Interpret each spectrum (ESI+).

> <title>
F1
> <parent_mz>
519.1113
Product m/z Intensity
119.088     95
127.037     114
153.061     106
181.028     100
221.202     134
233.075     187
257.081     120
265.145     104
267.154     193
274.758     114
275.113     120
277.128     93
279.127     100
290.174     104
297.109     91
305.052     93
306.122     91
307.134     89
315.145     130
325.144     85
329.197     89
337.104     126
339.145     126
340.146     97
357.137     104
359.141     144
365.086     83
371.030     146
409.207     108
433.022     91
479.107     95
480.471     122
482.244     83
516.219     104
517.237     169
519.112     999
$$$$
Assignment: Ion formula C22H24NaO13+; adduct and structure open. Another ion of the same compound would help confirm this. tR 175 s.

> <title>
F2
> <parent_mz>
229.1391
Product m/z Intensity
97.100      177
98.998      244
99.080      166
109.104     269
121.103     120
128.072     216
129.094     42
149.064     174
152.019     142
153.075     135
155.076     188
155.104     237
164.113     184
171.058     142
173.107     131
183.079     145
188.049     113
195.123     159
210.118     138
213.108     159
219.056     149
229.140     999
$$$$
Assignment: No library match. No formula scored well. Small ions: 121.103 C9H13+. tR 190 s.

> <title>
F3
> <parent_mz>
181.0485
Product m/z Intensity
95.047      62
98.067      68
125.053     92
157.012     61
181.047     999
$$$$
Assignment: Tentative composition C9H9O4+. May be an in-source fragment. tR 198 s.

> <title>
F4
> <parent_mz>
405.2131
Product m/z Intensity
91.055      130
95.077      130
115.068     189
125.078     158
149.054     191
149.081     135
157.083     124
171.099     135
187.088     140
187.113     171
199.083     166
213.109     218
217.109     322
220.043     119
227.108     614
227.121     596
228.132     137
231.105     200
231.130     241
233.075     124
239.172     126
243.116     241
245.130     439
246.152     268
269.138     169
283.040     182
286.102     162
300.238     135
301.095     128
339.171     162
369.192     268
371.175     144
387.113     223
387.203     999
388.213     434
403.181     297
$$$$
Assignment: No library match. No formula scored well. Mass differences fit H2O to 387.203, 2 H2O to 369.192. tR 232 s.

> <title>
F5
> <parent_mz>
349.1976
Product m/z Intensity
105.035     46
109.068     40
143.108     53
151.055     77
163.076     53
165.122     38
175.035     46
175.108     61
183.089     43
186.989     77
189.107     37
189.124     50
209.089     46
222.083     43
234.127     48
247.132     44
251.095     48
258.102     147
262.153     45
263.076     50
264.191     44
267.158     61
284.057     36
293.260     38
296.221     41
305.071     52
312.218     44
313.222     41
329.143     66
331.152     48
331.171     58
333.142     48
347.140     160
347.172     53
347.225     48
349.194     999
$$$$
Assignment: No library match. No formula scored well. Mass differences fit HCl to 313.222. Small ions: 165.122 C6H17N2O3+. tR 244 s.

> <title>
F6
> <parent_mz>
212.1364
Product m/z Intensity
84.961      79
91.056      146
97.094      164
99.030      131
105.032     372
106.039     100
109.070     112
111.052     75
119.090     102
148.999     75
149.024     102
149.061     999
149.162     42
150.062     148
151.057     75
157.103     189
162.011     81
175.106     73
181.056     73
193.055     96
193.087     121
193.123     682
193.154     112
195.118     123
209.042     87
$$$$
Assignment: Tentative composition C12H19O3+. What was isolated is the M+1 isotope of that ion. (p = 0.70). tR 265 s.

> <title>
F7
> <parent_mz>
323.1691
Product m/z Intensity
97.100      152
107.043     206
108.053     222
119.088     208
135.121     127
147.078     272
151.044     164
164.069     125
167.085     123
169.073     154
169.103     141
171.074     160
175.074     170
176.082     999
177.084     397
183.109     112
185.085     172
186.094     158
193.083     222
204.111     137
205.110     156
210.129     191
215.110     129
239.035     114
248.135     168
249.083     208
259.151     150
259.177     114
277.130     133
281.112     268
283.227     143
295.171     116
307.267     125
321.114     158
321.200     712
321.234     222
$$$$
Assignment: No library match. No formula scored well. Mass differences fit C2H6O to 277.130, C2H5NO2 to 248.135. Small ions: 97.100 C7H13+. tR 316 s.

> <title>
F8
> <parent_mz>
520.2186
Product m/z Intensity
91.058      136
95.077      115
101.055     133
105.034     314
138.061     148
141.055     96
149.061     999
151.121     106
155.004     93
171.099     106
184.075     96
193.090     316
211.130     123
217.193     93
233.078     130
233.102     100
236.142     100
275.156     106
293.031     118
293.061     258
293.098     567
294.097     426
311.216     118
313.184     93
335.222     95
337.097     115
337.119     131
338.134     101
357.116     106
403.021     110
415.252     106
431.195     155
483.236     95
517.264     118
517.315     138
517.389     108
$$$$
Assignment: Tentative composition C26H34NO10+. Another ion of the same compound would help confirm this. (p = 0.80). tR 334 s.
Peaks:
335.222 C20H31O4+
294.097 C14H16NO6+
293.031 C13H9O8+
236.142 C17H18N+
233.102 C10H17O6+
233.078 C13H13O4+
217.193 C16H25+
184.075 C12H10NO+
149.061 C9H9O2+
141.055 C7H9O3+
105.034 C7H5O+

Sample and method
Source given for the study: environmental samples
Mass spectrometer: maXis
Setting: temperate forest facility
Material: soil swab near human cadaver
Method: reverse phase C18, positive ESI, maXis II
Treatment: cadaver decomposition
Project: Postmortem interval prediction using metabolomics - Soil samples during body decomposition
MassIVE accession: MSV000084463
